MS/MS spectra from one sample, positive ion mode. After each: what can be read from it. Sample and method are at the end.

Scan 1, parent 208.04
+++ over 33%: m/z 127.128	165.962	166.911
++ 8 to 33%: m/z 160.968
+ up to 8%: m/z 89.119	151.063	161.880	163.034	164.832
Reads as inorganic or metal-containing ion. This scan alone may not settle the call. Estimated probability 0.78. It comes off at 22.9 min.

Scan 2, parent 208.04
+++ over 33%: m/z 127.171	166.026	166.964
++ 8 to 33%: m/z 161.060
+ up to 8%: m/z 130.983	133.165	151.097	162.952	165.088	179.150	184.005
Reads as inorganic or metal-containing ion. This scan alone may not settle the call. Estimated probability 0.76. It comes off at 23.1 min.

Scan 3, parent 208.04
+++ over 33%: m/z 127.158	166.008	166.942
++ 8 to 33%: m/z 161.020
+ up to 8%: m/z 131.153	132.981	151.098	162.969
Reads as inorganic or metal-containing ion. This scan alone may not settle the call. Estimated probability 0.76. It comes off at 23.0 min.

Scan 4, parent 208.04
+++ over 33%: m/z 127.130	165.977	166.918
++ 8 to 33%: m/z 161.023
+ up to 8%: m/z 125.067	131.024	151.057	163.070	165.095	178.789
Reads as inorganic or metal-containing ion. This scan alone may not settle the call. Estimated probability 0.78. It comes off at 23.1 min.

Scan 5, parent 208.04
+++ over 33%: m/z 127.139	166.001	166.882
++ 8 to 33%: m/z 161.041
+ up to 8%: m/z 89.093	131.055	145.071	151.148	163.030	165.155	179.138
Reads as inorganic or metal-containing ion. This scan alone may not settle the call. Estimated probability 0.76. It comes off at 23.0 min.

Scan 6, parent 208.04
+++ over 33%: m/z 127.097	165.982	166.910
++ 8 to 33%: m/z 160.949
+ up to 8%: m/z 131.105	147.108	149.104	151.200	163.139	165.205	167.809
Reads as inorganic or metal-containing ion. This scan alone may not settle the call. Estimated probability 0.78. It comes off at 22.8 min.

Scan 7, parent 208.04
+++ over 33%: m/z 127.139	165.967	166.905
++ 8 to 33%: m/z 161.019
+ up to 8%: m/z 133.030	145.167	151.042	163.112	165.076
Reads as inorganic or metal-containing ion. This scan alone may not settle the call. Estimated probability 0.78. It comes off at 23.0 min.

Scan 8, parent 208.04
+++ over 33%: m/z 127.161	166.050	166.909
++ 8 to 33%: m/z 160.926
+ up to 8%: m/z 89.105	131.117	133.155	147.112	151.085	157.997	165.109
Reads as inorganic or metal-containing ion. This scan alone may not settle the call. Estimated probability 0.78. It comes off at 22.9 min.

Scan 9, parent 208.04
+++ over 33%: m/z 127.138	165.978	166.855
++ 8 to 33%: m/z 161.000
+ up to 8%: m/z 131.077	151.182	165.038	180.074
Reads as inorganic or metal-containing ion. This scan alone may not settle the call. Estimated probability 0.78. It comes off at 22.8 min.

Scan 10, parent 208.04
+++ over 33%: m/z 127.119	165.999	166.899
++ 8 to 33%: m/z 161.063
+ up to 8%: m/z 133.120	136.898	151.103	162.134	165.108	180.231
Reads as inorganic or metal-containing ion. This scan alone may not settle the call. Estimated probability 0.78. It comes off at 22.9 min.

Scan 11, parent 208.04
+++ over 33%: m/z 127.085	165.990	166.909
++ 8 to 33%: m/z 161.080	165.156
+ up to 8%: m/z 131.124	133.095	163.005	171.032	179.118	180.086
Reads as inorganic or metal-containing ion. This scan alone may not settle the call. Estimated probability 0.78. It comes off at 23.1 min.

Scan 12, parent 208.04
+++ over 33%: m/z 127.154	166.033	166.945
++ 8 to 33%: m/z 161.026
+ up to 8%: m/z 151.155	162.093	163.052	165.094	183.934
Reads as inorganic or metal-containing ion. This scan alone may not settle the call. Estimated probability 0.75. It comes off at 22.9 min.

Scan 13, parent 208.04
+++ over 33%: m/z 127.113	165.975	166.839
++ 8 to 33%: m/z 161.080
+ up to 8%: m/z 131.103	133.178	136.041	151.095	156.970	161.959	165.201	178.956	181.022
Reads as inorganic or metal-containing ion. This scan alone may not settle the call. Estimated probability 0.78. It comes off at 23.0 min.

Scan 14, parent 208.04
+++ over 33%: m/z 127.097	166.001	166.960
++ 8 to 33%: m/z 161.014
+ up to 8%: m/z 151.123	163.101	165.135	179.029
Reads as inorganic or metal-containing ion. This scan alone may not settle the call. Estimated probability 0.78. It comes off at 23.0 min.

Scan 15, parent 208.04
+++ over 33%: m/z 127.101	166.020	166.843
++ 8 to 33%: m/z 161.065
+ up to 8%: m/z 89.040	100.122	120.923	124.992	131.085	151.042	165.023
Reads as inorganic or metal-containing ion. This scan alone may not settle the call. Estimated probability 0.77. It comes off at 23.1 min.

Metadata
Organism: Thalassiosira pseudonana
Instrument: Thermo Scientific LTQ FT Ultra
Sample metadata: extract: 90:10 water:acetonitrile; method: reverse phase LC, LTQ FT Ultra, ESI positive
Dataset: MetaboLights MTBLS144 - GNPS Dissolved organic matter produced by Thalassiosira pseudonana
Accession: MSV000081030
